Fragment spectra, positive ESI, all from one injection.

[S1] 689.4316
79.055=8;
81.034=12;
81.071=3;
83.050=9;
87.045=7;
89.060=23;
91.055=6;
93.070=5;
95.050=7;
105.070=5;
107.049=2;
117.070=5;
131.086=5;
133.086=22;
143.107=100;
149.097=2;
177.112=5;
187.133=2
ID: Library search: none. No confident formula. Fragments with one fitting formula: 131.086 C10H11+, 95.050 C6H7O+, 91.055 C7H7+, 89.060 C4H9O2+, 87.045 C4H7O2+, 83.050 C5H7O+, 81.034 C5H5O+, 79.055 C6H7+. Possible markers: 89.060 (polyethylene glycol unit). Retention 301 s.

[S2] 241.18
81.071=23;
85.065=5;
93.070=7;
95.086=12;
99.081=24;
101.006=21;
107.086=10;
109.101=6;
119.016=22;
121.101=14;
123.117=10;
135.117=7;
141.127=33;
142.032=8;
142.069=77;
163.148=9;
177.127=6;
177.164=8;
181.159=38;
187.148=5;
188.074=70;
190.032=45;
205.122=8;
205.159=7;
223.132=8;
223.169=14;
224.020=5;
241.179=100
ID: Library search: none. No confident formula. Fragments with one fitting formula: 163.148 C12H19+, 135.117 C10H15+, 123.117 C9H15+, 121.101 C9H13+, 109.101 C8H13+, 107.086 C8H11+, 99.081 C6H11O+, 95.086 C7H11+, 93.070 C7H9+, 85.065 C5H9O+, 81.071 C6H9+. Retention 310 s.

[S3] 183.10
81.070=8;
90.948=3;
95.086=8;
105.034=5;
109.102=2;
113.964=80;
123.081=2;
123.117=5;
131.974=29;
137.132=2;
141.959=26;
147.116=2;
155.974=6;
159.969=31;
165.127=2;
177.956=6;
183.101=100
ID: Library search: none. No confident formula. Fragments with one fitting formula: 123.117 C9H15+, 95.086 C7H11+. Retention 293 s.

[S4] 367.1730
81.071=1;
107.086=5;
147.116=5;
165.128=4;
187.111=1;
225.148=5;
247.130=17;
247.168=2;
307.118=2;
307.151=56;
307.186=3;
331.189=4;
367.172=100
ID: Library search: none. No confident formula. Fragments with one fitting formula: 147.116 C11H15+, 107.086 C8H11+. Retention 307 s.

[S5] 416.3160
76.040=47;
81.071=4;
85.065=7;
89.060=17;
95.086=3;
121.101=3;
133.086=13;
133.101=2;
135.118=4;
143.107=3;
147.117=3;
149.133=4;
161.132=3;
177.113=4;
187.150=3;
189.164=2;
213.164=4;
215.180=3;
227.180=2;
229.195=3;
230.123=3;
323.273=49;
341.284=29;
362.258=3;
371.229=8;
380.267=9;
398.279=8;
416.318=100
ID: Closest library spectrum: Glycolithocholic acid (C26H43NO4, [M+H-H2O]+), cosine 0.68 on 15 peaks; too weak to name it. No confident formula. Fragments with one fitting formula: 161.132 C12H17+, 149.133 C11H17+, 147.117 C11H15+, 143.107 C8H15O2+, 135.118 C10H15+, 121.101 C9H13+, 95.086 C7H11+, 89.060 C4H9O2+, 85.065 C5H9O+, 81.071 C6H9+, 76.040 C2H6NO2+. Possible markers: 89.060 (polyethylene glycol unit). Retention 307 s.

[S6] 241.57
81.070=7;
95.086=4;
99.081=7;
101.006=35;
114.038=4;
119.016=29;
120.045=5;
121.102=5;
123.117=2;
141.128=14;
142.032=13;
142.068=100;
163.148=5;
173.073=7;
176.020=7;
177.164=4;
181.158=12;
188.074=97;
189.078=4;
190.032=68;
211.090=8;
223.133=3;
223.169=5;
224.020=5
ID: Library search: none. No confident formula. Retention 308 s.

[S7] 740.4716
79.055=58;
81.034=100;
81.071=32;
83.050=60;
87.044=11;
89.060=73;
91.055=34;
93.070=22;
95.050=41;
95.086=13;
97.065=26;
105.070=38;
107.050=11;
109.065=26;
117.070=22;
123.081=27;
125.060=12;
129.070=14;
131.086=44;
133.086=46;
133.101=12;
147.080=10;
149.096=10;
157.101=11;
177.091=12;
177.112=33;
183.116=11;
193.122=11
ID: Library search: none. No confident formula. Fragments with one fitting formula: 157.101 C12H13+, 131.086 C10H11+, 129.070 C10H9+, 123.081 C8H11O+, 117.070 C9H9+, 107.050 C7H7O+, 105.070 C8H9+, 97.065 C6H9O+, 95.086 C7H11+, 95.050 C6H7O+, 93.070 C7H9+, 91.055 C7H7+, 89.060 C4H9O2+, 87.044 C4H7O2+, 83.050 C5H7O+, 81.071 C6H9+, 81.034 C5H5O+, 79.055 C6H7+. Possible markers: 91.055 (benzyl or tropylium), 89.060 (polyethylene glycol unit). Retention 291 s.

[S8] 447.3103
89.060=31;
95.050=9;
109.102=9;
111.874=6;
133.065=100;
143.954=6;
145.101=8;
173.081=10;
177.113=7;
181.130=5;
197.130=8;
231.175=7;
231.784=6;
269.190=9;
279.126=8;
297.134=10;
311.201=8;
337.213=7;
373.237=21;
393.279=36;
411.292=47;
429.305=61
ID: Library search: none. No confident formula. Fragments with one fitting formula: 145.101 C11H13+, 109.102 C8H13+, 95.050 C6H7O+, 89.060 C4H9O2+. Possible markers: 89.060 (polyethylene glycol unit). Retention 304 s.

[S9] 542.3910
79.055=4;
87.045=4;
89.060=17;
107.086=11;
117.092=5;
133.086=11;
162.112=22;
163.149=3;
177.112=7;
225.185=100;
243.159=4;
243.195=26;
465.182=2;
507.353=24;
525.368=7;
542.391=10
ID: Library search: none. No confident formula. Fragments with one fitting formula: 107.086 C8H11+, 89.060 C4H9O2+. Possible markers: 89.060 (polyethylene glycol unit). Retention 316 s.

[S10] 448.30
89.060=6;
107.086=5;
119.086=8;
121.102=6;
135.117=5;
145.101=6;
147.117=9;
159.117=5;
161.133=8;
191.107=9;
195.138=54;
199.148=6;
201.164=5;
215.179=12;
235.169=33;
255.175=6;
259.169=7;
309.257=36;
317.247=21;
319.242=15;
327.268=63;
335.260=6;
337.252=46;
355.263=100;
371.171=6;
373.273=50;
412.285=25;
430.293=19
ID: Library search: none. No confident formula. Fragments with one fitting formula: 161.133 C12H17+, 159.117 C12H15+, 147.117 C11H15+, 145.101 C11H13+, 135.117 C10H15+, 121.102 C9H13+, 119.086 C9H11+, 107.086 C8H11+, 89.060 C4H9O2+. Retention 294 s.

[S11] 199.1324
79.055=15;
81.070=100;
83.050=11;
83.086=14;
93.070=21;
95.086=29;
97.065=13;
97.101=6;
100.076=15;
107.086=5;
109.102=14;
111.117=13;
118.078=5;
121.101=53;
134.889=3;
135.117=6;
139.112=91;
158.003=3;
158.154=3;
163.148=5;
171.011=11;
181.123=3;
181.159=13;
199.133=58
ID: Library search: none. No confident formula. Fragments with one fitting formula: 135.117 C10H15+, 121.101 C9H13+, 111.117 C8H15+, 109.102 C8H13+, 97.101 C7H13+, 97.065 C6H9O+, 95.086 C7H11+, 93.070 C7H9+, 83.086 C6H11+, 83.050 C5H7O+, 81.070 C6H9+, 79.055 C6H7+. Retention 288 s.

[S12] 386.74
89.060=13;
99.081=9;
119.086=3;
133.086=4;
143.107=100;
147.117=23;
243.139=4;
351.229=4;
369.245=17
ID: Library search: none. No confident formula. Fragments with one fitting formula: 147.117 C11H15+, 99.081 C6H11O+, 89.060 C4H9O2+. Retention 303 s.

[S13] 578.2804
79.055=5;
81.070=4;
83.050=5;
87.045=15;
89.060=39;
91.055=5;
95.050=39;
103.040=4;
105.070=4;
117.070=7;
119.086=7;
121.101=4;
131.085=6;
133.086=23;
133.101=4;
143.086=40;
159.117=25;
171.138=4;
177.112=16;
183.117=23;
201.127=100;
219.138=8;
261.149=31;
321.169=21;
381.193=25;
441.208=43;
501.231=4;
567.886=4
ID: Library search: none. No confident formula. Fragments with one fitting formula: 159.117 C12H15+, 143.086 C11H11+, 131.085 C10H11+, 119.086 C9H11+, 117.070 C9H9+, 95.050 C6H7O+, 91.055 C7H7+, 89.060 C4H9O2+, 87.045 C4H7O2+. Possible markers: 89.060 (polyethylene glycol unit). Retention 309 s.

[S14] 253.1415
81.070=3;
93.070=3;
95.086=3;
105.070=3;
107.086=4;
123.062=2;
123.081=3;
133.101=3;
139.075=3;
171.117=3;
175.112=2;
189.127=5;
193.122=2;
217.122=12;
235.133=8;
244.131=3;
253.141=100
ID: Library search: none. No confident formula. Fragments with one fitting formula: 95.086 C7H11+, 81.070 C6H9+. Retention 290 s.

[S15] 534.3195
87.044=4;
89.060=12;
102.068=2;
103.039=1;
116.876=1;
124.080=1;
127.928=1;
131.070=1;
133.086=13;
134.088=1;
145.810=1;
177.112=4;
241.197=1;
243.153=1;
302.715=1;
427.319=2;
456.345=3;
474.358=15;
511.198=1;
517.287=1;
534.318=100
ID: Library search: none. No confident formula. Fragments with one fitting formula: 103.039 C4H7O3+, 89.060 C4H9O2+, 87.044 C4H7O2+. Possible markers: 89.060 (polyethylene glycol unit). Retention 286 s.

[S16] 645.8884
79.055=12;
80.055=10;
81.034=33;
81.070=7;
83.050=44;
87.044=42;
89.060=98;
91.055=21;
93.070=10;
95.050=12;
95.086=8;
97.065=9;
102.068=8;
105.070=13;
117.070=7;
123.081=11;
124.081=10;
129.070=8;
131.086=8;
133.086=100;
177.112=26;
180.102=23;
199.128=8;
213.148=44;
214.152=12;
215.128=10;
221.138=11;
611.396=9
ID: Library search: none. No confident formula. Fragments with one fitting formula: 131.086 C10H11+, 129.070 C10H9+, 123.081 C8H11O+, 117.070 C9H9+, 105.070 C8H9+, 97.065 C6H9O+, 95.086 C7H11+, 95.050 C6H7O+, 93.070 C7H9+, 91.055 C7H7+, 89.060 C4H9O2+, 87.044 C4H7O2+, 83.050 C5H7O+, 81.070 C6H9+, 81.034 C5H5O+, 79.055 C6H7+. Possible markers: 91.055 (benzyl or tropylium), 89.060 (polyethylene glycol unit). Retention 290 s.

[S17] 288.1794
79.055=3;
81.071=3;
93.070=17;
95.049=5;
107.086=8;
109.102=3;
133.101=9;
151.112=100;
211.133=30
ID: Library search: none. No confident formula. Fragments with one fitting formula: 107.086 C8H11+, 95.049 C6H7O+, 93.070 C7H9+. Retention 296 s.

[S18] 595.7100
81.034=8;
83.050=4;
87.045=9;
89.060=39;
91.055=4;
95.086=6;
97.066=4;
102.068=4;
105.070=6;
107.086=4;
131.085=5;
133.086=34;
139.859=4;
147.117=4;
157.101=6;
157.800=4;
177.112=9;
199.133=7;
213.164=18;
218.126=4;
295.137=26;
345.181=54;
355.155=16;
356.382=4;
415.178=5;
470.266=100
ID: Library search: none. No confident formula. Fragments with one fitting formula: 157.101 C12H13+, 131.085 C10H11+, 105.070 C8H9+, 95.086 C7H11+, 89.060 C4H9O2+, 87.045 C4H7O2+, 81.034 C5H5O+. Possible markers: 89.060 (polyethylene glycol unit). Retention 294 s.

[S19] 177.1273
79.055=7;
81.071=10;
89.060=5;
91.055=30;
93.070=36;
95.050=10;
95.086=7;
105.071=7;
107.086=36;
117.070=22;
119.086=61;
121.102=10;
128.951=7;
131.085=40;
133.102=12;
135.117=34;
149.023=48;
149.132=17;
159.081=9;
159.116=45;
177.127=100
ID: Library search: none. No confident formula. Fragments with one fitting formula: 159.116 C12H15+, 149.132 C11H17+, 135.117 C10H15+, 131.085 C10H11+, 121.102 C9H13+, 119.086 C9H11+, 117.070 C9H9+, 107.086 C8H11+, 105.071 C8H9+, 95.086 C7H11+, 95.050 C6H7O+, 93.070 C7H9+, 91.055 C7H7+, 81.071 C6H9+, 79.055 C6H7+. Possible markers: 91.055 (benzyl or tropylium). Retention 313 s.

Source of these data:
Organism or sample type: Homo sapiens
MS platform: Q Exactive
Sample: method: Q Exactive; material: feces
Project: AMG SeedGrant
